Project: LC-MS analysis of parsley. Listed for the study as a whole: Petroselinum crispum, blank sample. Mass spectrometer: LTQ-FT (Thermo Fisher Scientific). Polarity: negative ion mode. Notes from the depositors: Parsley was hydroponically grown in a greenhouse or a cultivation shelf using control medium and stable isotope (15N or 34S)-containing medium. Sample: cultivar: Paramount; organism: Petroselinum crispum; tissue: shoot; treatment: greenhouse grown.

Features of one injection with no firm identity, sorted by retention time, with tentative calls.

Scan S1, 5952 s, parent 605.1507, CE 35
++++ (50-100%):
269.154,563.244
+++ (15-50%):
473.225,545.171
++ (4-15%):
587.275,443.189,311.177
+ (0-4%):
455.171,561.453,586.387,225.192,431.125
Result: Best ion formula, uncertain: C28H29O15-. A better scan would help confirm this.

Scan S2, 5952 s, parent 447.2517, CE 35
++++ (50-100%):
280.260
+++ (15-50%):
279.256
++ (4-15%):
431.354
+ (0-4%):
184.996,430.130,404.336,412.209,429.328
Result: Composition C22H40O7P-; not identified further. A better scan would help confirm this.

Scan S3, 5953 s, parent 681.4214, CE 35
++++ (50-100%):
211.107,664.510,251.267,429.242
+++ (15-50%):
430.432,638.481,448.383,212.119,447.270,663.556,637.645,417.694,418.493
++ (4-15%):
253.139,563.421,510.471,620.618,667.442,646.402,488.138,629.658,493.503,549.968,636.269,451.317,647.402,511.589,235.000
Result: Best ion formula, uncertain: C37H61O11-. A better scan would help confirm this. Much of the strong signal is not assigned to this ion.

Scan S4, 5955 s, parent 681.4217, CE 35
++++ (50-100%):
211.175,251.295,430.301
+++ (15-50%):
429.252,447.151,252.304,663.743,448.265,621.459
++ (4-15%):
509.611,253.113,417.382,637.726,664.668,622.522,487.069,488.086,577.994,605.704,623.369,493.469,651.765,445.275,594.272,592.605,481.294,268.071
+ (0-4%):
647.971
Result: Best ion formula, uncertain: C37H61O11-. A better scan would help confirm this. Much of the strong signal is not assigned to this ion.

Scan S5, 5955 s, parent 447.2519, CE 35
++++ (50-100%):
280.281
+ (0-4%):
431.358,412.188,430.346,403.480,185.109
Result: Composition C22H40O7P-; not identified further. A better scan would help confirm this. Much of the strong signal is not assigned to this ion.

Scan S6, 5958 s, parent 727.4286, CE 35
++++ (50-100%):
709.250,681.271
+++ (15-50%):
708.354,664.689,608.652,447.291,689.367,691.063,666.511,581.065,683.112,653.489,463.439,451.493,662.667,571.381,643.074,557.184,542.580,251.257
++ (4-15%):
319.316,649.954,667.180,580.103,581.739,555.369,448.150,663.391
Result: Best ion formula, uncertain: C38H63O13-. This ion alone may not settle the call. Much of the strong signal is not assigned to this ion.

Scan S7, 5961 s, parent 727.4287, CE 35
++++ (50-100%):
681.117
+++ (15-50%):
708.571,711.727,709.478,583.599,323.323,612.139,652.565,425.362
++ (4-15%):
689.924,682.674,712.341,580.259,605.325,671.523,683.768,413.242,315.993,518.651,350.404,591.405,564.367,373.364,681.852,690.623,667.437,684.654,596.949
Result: Best ion formula, uncertain: C38H63O13-. This ion alone may not settle the call. Much of the strong signal is not assigned to this ion.

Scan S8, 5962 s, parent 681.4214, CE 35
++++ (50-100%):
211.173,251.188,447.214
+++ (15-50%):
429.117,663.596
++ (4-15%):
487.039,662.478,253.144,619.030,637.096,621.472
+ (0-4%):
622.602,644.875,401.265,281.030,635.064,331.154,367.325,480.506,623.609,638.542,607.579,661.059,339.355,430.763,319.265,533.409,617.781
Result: Best ion formula, uncertain: C37H61O11-. A better scan would help confirm this. Much of the strong signal is not assigned to this ion.

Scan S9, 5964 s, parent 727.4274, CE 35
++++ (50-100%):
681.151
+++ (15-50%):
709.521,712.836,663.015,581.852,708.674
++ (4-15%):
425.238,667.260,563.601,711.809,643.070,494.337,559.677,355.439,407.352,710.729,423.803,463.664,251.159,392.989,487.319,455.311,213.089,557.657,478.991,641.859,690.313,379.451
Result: Best ion formula, uncertain: C38H63O13-. Much of the strong signal is not assigned to this ion.

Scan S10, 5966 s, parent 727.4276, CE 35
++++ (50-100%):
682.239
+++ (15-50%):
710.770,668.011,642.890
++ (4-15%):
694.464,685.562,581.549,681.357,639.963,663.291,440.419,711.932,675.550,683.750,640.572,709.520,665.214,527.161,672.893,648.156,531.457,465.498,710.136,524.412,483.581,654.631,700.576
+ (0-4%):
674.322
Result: Best ion formula, uncertain: C38H63O13-. This ion alone may not settle the call. Much of the strong signal is not assigned to this ion.

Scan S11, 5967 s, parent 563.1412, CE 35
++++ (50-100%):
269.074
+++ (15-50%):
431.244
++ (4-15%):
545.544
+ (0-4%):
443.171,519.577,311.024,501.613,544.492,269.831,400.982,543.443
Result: Best ion formula, uncertain: C26H27O14-. A better scan would help confirm this. Much of the strong signal is not assigned to this ion.

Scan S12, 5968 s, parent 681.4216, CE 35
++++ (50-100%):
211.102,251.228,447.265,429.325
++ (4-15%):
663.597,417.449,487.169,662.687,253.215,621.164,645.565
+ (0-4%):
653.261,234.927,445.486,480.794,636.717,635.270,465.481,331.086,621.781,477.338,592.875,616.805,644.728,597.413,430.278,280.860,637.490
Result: Best ion formula, uncertain: C37H61O11-. A better scan would help confirm this. Much of the strong signal is not assigned to this ion.

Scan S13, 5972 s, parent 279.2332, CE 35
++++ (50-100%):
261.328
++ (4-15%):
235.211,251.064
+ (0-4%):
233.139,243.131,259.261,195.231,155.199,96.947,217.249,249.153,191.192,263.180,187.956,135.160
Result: Best ion formula, uncertain: C18H31O2-. A better scan would help confirm this. Much of the strong signal is not assigned to this ion.

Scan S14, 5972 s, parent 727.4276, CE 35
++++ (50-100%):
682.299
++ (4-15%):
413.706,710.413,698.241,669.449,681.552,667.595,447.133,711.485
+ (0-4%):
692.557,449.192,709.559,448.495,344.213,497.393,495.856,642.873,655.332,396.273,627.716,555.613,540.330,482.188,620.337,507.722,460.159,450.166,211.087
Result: Best ion formula, uncertain: C38H63O13-. This ion alone may not settle the call. Much of the strong signal is not assigned to this ion.

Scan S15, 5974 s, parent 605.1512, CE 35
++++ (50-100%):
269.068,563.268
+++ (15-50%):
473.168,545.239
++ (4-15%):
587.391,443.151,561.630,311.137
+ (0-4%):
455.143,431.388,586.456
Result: Best ion formula, uncertain: C28H29O15-. A better scan would help confirm this. Much of the strong signal is not assigned to this ion.
